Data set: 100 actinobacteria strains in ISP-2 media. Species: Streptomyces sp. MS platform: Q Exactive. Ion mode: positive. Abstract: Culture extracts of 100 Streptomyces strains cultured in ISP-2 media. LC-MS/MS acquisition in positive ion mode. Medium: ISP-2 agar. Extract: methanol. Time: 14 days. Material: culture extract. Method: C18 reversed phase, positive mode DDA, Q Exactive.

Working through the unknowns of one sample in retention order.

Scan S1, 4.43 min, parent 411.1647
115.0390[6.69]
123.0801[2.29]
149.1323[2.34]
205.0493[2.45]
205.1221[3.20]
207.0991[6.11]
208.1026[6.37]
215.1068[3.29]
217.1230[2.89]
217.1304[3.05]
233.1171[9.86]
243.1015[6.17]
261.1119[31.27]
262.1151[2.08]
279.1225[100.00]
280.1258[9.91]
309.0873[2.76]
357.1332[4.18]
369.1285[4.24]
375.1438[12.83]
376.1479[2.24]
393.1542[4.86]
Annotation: C20H27O9+; most likely C20H26O9 as [M+H]+. No structure assigned.
Peak formulas, by exact mass: 115.0390 = C5H7O3+; 233.1171 = C14H17O3+ (C6H10O6 lost); 243.1015 = C15H15O3+ (C5H12O6 lost); 261.1119 = C15H17O4+ (C5H10O5 lost); 279.1225 = C15H19O5+ (C5H8O4 lost); 357.1332 = C20H21O6+ (3 H2O lost); 375.1438 = C20H23O7+ (2 H2O lost); 393.1542 = C20H25O8+ (H2O lost)

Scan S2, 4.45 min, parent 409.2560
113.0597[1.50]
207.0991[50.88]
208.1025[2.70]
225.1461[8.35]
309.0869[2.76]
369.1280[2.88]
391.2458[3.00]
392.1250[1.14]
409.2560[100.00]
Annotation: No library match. Candidate ion formulas, none certain: C21H38NaO6+ (69% of fragment height).

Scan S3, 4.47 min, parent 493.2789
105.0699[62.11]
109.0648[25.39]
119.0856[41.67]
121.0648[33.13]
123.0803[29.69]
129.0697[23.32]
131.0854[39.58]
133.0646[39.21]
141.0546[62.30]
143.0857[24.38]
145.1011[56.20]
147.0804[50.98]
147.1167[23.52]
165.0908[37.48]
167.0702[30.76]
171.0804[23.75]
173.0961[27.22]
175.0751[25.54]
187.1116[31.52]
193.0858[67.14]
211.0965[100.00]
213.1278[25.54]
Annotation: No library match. Candidate ion formulas, none certain: C27H41O8+ (100% of fragment height). Assuming C27H41O8+: main product ions: 213.1278 C15H17O+, 211.0965 C11H15O4+, 193.0858 C11H13O3+, 187.1116 C13H15O+, 175.0751 C11H11O2+, 173.0961 C12H13O+, 171.0804 C12H11O+, 167.0702 C9H11O3+, 165.0908 C10H13O2+, 147.1167 C11H15+, 147.0804 C10H11O+, 145.1011 C11H13+, 143.0857 C11H11+, 141.0546 C7H9O3+, 133.0646 C9H9O+, 131.0854 C10H11+, 129.0697 C10H9+, 121.0648 C8H9O+, 119.0856 C9H11+, 109.0648 C7H9O+, 105.0699 C8H9+.

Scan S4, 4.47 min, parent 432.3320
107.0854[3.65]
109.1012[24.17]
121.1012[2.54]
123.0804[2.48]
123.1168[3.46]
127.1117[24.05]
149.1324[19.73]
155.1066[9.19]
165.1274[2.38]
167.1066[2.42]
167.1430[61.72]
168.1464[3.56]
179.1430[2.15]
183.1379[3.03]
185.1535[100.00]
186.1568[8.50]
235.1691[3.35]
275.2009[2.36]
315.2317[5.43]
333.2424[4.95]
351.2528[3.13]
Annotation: Best ion formula, uncertain: C23H46NO6+.
Peak formulas, by exact mass: 109.1012 = C8H13+; 127.1117 = C8H15O+; 149.1324 = C11H17+; 155.1066 = C9H15O2+; 167.1430 = C11H19O+; 185.1535 = C11H21O2+; 315.2317 = C21H31O2+ (C2H15NO4 lost); 333.2424 = C21H33O3+ (C2H13NO3 lost)

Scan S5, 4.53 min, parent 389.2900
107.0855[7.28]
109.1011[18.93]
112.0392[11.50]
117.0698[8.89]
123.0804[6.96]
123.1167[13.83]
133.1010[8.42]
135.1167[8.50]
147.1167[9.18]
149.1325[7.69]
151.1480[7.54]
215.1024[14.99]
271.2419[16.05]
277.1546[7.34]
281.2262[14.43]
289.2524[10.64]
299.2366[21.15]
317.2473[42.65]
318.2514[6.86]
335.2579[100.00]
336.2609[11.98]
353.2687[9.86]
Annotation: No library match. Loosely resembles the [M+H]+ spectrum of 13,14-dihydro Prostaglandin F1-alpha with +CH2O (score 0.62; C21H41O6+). Candidate ion formulas, none certain: C21H41O6+ (78% of fragment height). Neutral losses: 3 H2O to 335.2579. Fragments with one fitting formula: 151.1480 C11H19+, 149.1325 C11H17+, 147.1167 C11H15+, 135.1167 C10H15+, 133.1010 C10H13+, 123.1167 C9H15+, 117.0698 C9H9+, 112.0392 C5H6NO2+, 109.1011 C8H13+, 107.0855 C8H11+.

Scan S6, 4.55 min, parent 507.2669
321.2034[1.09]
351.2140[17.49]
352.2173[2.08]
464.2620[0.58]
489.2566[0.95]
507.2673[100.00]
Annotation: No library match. No confident formula.

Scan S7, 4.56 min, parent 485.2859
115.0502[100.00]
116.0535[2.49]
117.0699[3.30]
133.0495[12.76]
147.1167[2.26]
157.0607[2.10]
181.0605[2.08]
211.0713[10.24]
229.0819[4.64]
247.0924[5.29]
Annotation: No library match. Candidate ion formulas, none certain: C24H41N2O8+ (96% of fragment height). Fragments with one fitting formula: 133.0495 C5H9O4+, 115.0502 C4H7N2O2+.

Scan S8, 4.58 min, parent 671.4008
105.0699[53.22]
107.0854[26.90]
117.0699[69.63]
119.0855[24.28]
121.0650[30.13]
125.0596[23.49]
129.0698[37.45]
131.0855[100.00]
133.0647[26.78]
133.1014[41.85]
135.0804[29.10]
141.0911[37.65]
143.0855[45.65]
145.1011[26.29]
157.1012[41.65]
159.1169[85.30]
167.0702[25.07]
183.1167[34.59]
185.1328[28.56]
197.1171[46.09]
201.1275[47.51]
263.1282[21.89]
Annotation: Tentatively Pentamycin, CCCCCC(O)C1C(=O)OC(C)C(O)C=CC=CC=CC=CC=C(C)C(O)C(O)C(O)CC(O)CC(O)CC(O)CC(O)CC1O (C35H58O12, [M+H]+).
Peak formulas, by exact mass: 105.0699 = C8H9+; 107.0854 = C8H11+; 117.0699 = C9H9+; 119.0855 = C9H11+; 121.0650 = C8H9O+; 125.0596 = C7H9O2+; 129.0698 = C10H9+; 131.0855 = C10H11+; 133.0647 = C9H9O+; 133.1014 = C10H13+; 135.0804 = C9H11O+; 141.0911 = C8H13O2+; 143.0855 = C11H11+; 145.1011 = C11H13+; 157.1012 = C12H13+; 159.1169 = C12H15+; 167.0702 = C9H11O3+; 183.1167 = C14H15+; 185.1328 = C14H17+; 197.1171 = C11H17O3+; 201.1275 = C14H17O+; 263.1282 = C15H19O4+
Ranked candidates for C35H58O12 [M+H]+: Pentamycin, CCCCCC(O)C1C(=O)OC(C)C(O)C=CC=CC=CC=CC=C(C)C(O)C(O)C(O)CC(O)CC(O)CC(O)CC(O)CC1O 0.62; something else 0.38

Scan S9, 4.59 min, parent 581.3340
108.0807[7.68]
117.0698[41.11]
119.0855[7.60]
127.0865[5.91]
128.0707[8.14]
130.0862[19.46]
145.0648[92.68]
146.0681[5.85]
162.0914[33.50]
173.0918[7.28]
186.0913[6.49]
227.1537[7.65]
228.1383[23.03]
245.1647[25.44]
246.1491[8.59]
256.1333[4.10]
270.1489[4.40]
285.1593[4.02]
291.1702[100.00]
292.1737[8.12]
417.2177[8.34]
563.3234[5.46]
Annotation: Possibly a dimer of the ion at 291.1702. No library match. Candidate ion formulas, none certain: C30H50N2O7P+ (96% of fragment height); C32H45N4O6+ (100% of fragment height). Fragments with one fitting formula: 173.0918 C7H13N2O3+, 130.0862 C6H12NO2+, 128.0707 C6H10NO2+, 127.0865 C6H11N2O+, 119.0855 C9H11+, 117.0698 C9H9+, 108.0807 C7H10N+.

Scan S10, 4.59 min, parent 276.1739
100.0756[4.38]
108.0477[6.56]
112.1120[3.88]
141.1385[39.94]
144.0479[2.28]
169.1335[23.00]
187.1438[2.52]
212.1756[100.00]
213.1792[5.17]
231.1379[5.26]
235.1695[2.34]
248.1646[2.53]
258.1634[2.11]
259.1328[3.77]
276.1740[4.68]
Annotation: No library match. Candidate ion formulas, none certain: C12H26N3O2S+ (71% of fragment height). Fragments with one fitting formula: 169.1335 C9H17N2O+, 141.1385 C8H17N2+.

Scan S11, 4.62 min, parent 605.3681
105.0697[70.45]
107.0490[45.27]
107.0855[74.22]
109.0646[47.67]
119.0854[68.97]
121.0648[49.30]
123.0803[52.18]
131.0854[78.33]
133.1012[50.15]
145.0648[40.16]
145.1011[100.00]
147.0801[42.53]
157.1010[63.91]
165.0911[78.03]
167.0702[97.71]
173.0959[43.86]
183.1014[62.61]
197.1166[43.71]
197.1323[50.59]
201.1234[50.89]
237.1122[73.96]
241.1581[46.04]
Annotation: Best ion formula, uncertain: C34H53O9+.
Peak formulas, by exact mass: 105.0697 = C8H9+; 107.0490 = C7H7O+; 107.0855 = C8H11+; 109.0646 = C7H9O+; 119.0854 = C9H11+; 121.0648 = C8H9O+; 131.0854 = C10H11+; 133.1012 = C10H13+; 145.0648 = C10H9O+; 145.1011 = C11H13+; 147.0801 = C10H11O+; 157.1010 = C12H13+; 165.0911 = C10H13O2+; 167.0702 = C9H11O3+; 173.0959 = C12H13O+; 183.1014 = C10H15O3+; 197.1166 = C11H17O3+; 197.1323 = C15H17+; 237.1122 = C13H17O4+; 241.1581 = C17H21O+

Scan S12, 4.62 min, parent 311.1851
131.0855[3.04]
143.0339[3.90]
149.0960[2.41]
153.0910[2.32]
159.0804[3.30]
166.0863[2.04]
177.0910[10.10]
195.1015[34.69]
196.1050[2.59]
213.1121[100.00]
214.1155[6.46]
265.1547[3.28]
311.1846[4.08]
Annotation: C17H27O5+; most likely C17H26O5 as [M+H]+. No structure assigned.
Peak formulas, by exact mass: 177.0910 = C11H13O2+ (C6H14O3 lost); 195.1015 = C11H15O3+ (C6H12O2 lost); 213.1121 = C11H17O4+ (C6H10O lost); 311.1846 = precursor

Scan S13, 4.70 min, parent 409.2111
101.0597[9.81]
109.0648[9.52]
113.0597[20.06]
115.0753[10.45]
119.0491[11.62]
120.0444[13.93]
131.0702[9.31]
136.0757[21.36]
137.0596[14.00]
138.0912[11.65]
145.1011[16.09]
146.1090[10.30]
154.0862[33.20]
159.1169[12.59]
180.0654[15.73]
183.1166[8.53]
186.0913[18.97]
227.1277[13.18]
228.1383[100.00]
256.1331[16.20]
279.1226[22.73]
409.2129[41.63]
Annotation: Best ion formula, uncertain: C24H29N2O4+.
Peak formulas, by exact mass: 101.0597 = C5H9O2+; 109.0648 = C7H9O+; 113.0597 = C6H9O2+; 115.0753 = C6H11O2+; 119.0491 = C8H7O+; 120.0444 = C7H6NO+; 131.0702 = C6H11O3+; 136.0757 = C8H10NO+; 137.0596 = C8H9O2+; 138.0912 = C8H12NO+; 145.1011 = C11H13+; 146.1090 = C11H14+•; 154.0862 = C8H12NO2+; 159.1169 = C12H15+; 180.0654 = C9H10NO3+; 183.1166 = C14H15+; 186.0913 = C12H12NO+; 227.1277 = C12H19O4+ (C12H10N2 lost); 228.1383 = C15H18NO+ (C9H11NO3 lost); 256.1331 = C16H18NO2+ (C8H11NO2 lost); 409.2129 = precursor

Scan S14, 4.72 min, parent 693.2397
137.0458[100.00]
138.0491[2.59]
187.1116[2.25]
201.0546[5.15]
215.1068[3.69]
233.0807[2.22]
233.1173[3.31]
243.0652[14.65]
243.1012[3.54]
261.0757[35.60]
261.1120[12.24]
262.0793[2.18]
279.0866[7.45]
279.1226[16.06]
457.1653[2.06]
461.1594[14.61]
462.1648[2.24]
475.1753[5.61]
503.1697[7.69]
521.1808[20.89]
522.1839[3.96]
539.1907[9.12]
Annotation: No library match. Candidate ion formulas, none certain: C34H37N4O12+ (97% of fragment height). Fragments with one fitting formula: 137.0458 C5H5N4O+.

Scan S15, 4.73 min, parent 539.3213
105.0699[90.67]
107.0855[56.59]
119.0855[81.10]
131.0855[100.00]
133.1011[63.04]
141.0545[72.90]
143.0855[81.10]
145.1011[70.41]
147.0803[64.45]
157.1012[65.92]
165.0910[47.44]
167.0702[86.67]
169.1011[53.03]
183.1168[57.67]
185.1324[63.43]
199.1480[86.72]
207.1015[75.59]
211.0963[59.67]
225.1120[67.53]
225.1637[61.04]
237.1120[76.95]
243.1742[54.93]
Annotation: Best ion formula, uncertain: C29H47O9+.
Peak formulas, by exact mass: 105.0699 = C8H9+; 107.0855 = C8H11+; 119.0855 = C9H11+; 131.0855 = C10H11+; 133.1011 = C10H13+; 141.0545 = C7H9O3+; 143.0855 = C11H11+; 145.1011 = C11H13+; 147.0803 = C10H11O+; 157.1012 = C12H13+; 165.0910 = C10H13O2+; 167.0702 = C9H11O3+; 169.1011 = C13H13+; 183.1168 = C14H15+; 185.1324 = C14H17+; 199.1480 = C15H19+; 207.1015 = C12H15O3+; 211.0963 = C11H15O4+; 225.1120 = C12H17O4+; 225.1637 = C17H21+; 237.1120 = C13H17O4+; 243.1742 = C17H23O+

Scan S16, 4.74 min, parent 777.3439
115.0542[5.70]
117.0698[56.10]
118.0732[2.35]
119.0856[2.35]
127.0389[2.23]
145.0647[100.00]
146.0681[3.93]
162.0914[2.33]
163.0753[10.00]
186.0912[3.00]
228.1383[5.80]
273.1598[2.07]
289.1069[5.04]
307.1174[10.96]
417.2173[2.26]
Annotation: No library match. No confident formula. Fragments with one fitting formula: 117.0698 C9H9+, 115.0542 C9H7+.

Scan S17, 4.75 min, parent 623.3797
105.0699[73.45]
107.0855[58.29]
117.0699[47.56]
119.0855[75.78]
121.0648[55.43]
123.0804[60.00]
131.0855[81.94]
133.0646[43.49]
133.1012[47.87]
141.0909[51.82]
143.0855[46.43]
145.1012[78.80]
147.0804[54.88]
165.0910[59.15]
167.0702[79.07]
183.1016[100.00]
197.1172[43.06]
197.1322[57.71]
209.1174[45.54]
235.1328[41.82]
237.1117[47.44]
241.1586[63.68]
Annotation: Best ion formula, uncertain: C34H55O10+. This ion alone may not settle the call.
Peak formulas, by exact mass: 105.0699 = C8H9+; 107.0855 = C8H11+; 117.0699 = C9H9+; 119.0855 = C9H11+; 121.0648 = C8H9O+; 131.0855 = C10H11+; 133.0646 = C9H9O+; 133.1012 = C10H13+; 141.0909 = C8H13O2+; 143.0855 = C11H11+; 145.1012 = C11H13+; 147.0804 = C10H11O+; 165.0910 = C10H13O2+; 167.0702 = C9H11O3+; 183.1016 = C10H15O3+; 197.1172 = C11H17O3+; 197.1322 = C15H17+; 209.1174 = C12H17O3+; 235.1328 = C14H19O3+; 237.1117 = C13H17O4+; 241.1586 = C17H21O+

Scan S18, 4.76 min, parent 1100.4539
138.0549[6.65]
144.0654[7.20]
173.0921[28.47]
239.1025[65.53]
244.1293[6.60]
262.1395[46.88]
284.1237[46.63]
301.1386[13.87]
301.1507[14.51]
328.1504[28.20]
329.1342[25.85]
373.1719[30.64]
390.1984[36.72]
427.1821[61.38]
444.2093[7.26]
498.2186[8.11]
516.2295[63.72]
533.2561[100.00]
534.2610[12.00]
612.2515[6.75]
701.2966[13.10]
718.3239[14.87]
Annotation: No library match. No confident formula. Fragments with one fitting formula: 173.0921 C7H13N2O3+, 144.0654 C6H10NO3+, 138.0549 C7H8NO2+.

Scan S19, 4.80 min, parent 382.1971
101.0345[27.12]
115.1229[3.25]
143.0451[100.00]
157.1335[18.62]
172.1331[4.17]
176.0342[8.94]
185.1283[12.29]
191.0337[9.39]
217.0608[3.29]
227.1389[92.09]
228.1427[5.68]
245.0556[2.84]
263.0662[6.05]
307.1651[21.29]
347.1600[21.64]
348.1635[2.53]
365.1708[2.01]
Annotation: Best ion formula, uncertain: C18H28N3O6+.
Peak formulas, by exact mass: 101.0345 = C3H5N2O2+; 143.0451 = C5H7N2O3+; 157.1335 = C8H17N2O+; 172.1331 = C9H18NO2+; 176.0342 = C9H6NO3+; 185.1283 = C9H17N2O2+ (C9H11NO4 lost); 191.0337 = C10H7O4+ (C8H21N3O2 lost); 227.1389 = C11H19N2O3+ (C7H9NO3 lost); 307.1651 = C16H23N2O4+ (C2H5NO2 lost); 347.1600 = C18H23N2O5+ (H2O + NH3 lost)

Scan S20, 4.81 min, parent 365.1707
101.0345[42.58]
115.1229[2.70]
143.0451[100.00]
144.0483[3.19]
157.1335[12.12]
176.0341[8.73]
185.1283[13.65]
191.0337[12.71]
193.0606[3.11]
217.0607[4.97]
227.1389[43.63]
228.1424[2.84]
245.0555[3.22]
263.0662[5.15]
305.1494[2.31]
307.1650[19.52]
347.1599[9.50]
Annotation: Best ion formula, uncertain: C18H25N2O6+.
Peak formulas, by exact mass: 101.0345 = C3H5N2O2+; 143.0451 = C5H7N2O3+; 157.1335 = C8H17N2O+; 176.0341 = C9H6NO3+ (C9H19NO3 lost); 185.1283 = C9H17N2O2+ (C9H8O4 lost); 191.0337 = C10H7O4+ (C8H18N2O2 lost); 217.0607 = C11H9N2O3+ (C7H16O3 lost); 227.1389 = C11H19N2O3+ (C7H6O3 lost); 263.0662 = C12H11N2O5+ (C6H14O lost); 307.1650 = C16H23N2O4+ (C2H2O2 lost); 347.1599 = C18H23N2O5+ (H2O lost)

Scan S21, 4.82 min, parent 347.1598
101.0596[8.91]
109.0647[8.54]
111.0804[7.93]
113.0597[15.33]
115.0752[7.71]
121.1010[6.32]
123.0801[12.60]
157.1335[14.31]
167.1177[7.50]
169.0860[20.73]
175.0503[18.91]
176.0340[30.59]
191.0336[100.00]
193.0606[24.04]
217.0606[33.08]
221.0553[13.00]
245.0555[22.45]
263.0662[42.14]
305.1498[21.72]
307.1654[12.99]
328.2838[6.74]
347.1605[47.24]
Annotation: C18H23N2O5+; most likely C18H22N2O5 as [M+H]+. No structure assigned.
Peak formulas, by exact mass: 101.0596 = C5H9O2+; 109.0647 = C7H9O+; 111.0804 = C7H11O+; 113.0597 = C6H9O2+; 115.0752 = C6H11O2+; 121.1010 = C9H13+; 157.1335 = C8H17N2O+ (C10H6O4 lost); 167.1177 = C9H15N2O+ (C9H8O4 lost); 169.0860 = C9H13O3+ (C9H10N2O2 lost); 175.0503 = C9H7N2O2+ (C9H16O3 lost); 176.0340 = C9H6NO3+ (C9H17NO2 lost); 191.0336 = C10H7O4+ (C8H16N2O lost); 193.0606 = C9H9N2O3+ (C9H14O2 lost); 217.0606 = C11H9N2O3+ (C7H14O2 lost); 221.0553 = C10H9N2O4+ (C8H14O lost); 245.0555 = C12H9N2O4+ (C6H14O lost); 263.0662 = C12H11N2O5+ (C6H12 lost); 305.1498 = C16H21N2O4+ (C2H2O lost); 347.1605 = precursor

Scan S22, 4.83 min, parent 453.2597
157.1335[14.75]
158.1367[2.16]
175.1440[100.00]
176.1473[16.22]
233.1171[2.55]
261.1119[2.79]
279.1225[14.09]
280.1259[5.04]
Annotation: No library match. Candidate ion formulas, none certain: C23H37N2O7+ (82% of fragment height). Fragments with one fitting formula: 157.1335 C8H17N2O+.
